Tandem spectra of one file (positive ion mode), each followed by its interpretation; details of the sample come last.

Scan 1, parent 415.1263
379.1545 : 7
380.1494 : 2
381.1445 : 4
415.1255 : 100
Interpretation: Ion formula probably C25H25ClNaS+. A better scan would help confirm this. Retention time: 4.5 min.

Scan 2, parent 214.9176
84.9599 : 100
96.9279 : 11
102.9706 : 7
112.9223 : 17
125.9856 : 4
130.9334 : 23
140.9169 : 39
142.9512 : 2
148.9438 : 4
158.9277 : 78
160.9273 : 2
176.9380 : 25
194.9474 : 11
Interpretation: Reads as inorganic or metal-containing ion. Retention time: 0.2 min.

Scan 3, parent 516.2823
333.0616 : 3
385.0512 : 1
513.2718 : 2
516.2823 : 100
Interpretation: Ion formula probably C22H46NO10S+. A better scan would help confirm this. Retention time: 4.5 min.

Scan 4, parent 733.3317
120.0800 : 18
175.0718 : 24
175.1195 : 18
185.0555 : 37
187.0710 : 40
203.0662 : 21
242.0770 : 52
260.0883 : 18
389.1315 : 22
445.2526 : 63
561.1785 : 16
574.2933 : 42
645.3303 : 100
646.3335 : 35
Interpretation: Fragments with one fitting formula: 120.0800 C8H10N+. No formula scored well. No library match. Retention time: 3.7 min.

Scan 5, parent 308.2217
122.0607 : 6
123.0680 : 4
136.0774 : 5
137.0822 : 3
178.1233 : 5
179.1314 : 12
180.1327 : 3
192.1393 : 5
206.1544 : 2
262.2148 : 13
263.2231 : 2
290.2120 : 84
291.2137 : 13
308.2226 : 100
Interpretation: Ion formula C18H30NO3+; adduct and structure open. A better scan would help confirm this. Retention time: 4.8 min.

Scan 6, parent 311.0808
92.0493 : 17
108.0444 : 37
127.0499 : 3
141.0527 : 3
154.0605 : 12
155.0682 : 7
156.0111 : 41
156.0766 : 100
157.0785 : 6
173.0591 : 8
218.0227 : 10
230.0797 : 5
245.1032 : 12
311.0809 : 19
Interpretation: Likely Sulfadimethoxine, COc1cc(NS(=O)(=O)c2ccc(N)cc2)nc(OC)n1 (C12H14N4O4S, [M+H]+). Class: Benzene and substituted derivatives. Retention time: 4.4 min.
Peak assignments: 92.0493 C6H6N+; 108.0444 C6H6NO+; 154.0605 C6H8N3O2+; 156.0111 C6H6NO2S+; 156.0766 C6H10N3O2+; 218.0227 C6H8N3O4S+ loss of C6H7N; 245.1032 C12H13N4O2+ loss of H2O2S; 311.0809 precursor
Ranked candidates for C12H14N4O4S [M+H]+: Sulfadimethoxine, COc1cc(NS(=O)(=O)c2ccc(N)cc2)nc(OC)n1 (0.79); sulphamoprine, COc1cc(OC)nc(NS(=O)(=O)c2ccc(N)cc2)n1 (0.09); Sulfadoxine, COc1ncnc(NS(=O)(=O)c2ccc(N)cc2)c1OC (0.05); something else (0.07)

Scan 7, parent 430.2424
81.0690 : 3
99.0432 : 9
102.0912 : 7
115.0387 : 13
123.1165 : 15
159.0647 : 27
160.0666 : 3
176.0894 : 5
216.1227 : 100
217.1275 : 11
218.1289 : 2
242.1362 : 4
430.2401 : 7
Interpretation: Likely COC(=O)CCC(=O)OCCN1C(C)(C)CC(OC(=O)CCC(=O)OC)CC1(C)C (C21H35NO8, [M+H]+). Class: Carboxylic acids and derivatives. Retention time: 4.0 min.
Peak assignments: 99.0432 C5H7O2+; 102.0912 C5H12NO+; 115.0387 C5H7O3+; 123.1165 C9H15+; 159.0647 C7H11O4+; 216.1227 C10H18NO4+; 430.2401 precursor
Ranked candidates for C21H35NO8 [M+H]+: COC(=O)CCC(=O)OCCN1C(C)(C)CC(OC(=O)CCC(=O)OC)CC1(C)C (0.78); something else (0.22)

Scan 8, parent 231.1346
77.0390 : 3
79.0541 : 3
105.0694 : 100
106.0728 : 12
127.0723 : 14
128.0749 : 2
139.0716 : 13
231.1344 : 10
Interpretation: Tentatively 2-N-[(2-methylphenyl)methyl]-1,3,5-triazine-2,4,6-triamine, Cc1ccccc1CNc1nc(N)nc(N)n1 (C11H14N6, [M+H]+). Class: Benzene and substituted derivatives. Retention time: 3.6 min.
Ranked candidates for C11H14N6 [M+H]+: 2-N-[(2-methylphenyl)methyl]-1,3,5-triazine-2,4,6-triamine, Cc1ccccc1CNc1nc(N)nc(N)n1 (0.50); 2-N-[(4-methylphenyl)methyl]-1,3,5-triazine-2,4,6-triamine, Cc1ccc(CNc2nc(N)nc(N)n2)cc1 (0.04); something else (0.46)

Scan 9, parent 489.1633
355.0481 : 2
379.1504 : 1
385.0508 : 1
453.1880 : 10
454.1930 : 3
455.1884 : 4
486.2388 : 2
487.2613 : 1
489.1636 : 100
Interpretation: Ion formula probably C24H31ClNaO7+. A better scan would help confirm this. Retention time: 4.4 min.

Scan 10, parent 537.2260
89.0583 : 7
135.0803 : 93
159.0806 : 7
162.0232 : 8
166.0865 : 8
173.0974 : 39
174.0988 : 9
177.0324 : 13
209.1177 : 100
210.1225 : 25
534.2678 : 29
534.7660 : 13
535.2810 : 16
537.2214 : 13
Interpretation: C26H37N2O8S+; most likely C26H36N2O8S as [M+H]+. No structure assigned. Retention time: 4.5 min.
Peak assignments: 135.0803 C9H11O+; 159.0806 C11H11O+; 166.0865 C9H12NO2+; 209.1177 C12H17O3+; 537.2214 precursor
Ranked candidates for C26H36N2O8S [M+H]+: CC(C)(c1ccc(OCC(O)CO)cc1)c1ccc(OCC(O)CSCC(N)C(=O)NCC(=O)O)cc1 (in silico) (0.16); something else (0.84)

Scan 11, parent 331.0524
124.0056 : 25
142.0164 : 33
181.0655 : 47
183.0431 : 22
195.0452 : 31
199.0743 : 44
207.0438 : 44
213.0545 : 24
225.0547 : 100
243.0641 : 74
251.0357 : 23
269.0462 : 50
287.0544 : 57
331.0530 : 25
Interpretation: No formula scored well. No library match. Retention time: 0.3 min.

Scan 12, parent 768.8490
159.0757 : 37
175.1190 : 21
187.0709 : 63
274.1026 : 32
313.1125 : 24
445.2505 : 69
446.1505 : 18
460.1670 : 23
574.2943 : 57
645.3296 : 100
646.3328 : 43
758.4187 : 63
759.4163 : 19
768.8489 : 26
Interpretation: Fragments with one fitting formula: 159.0757 C6H11N2O3+. No formula scored well. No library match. Retention time: 3.7 min.

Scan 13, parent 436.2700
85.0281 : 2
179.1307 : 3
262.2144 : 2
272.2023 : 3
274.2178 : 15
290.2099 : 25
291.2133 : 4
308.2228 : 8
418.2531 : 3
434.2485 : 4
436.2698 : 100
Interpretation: Ion formula C24H38NO6+; adduct and structure open. Retention time: 4.9 min.

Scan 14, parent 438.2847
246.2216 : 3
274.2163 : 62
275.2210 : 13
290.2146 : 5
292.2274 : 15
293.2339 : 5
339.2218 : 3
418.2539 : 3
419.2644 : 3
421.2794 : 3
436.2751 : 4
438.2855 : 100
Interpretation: Ion formula probably C24H40NO6+. Retention time: 4.8 min.
Peak assignments: 246.2216 C17H28N+; 274.2163 C18H28NO+; 292.2274 C18H30NO2+; 438.2855 precursor

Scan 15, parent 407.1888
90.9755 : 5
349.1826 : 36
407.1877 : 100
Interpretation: Ion formula probably C16H32NaO10+. A better scan would help confirm this. Retention time: 3.4 min.
Peak assignments: 349.1826 C14H30NaO8+ loss of C2H2O2; 407.1877 precursor

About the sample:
Species: Homo sapiens
Instrument: maXis
Preparation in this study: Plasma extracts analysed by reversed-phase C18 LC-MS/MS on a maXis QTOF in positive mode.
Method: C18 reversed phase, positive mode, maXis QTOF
Material: blood plasma
Study: ONR - Human-Plasma - QTOF
Repository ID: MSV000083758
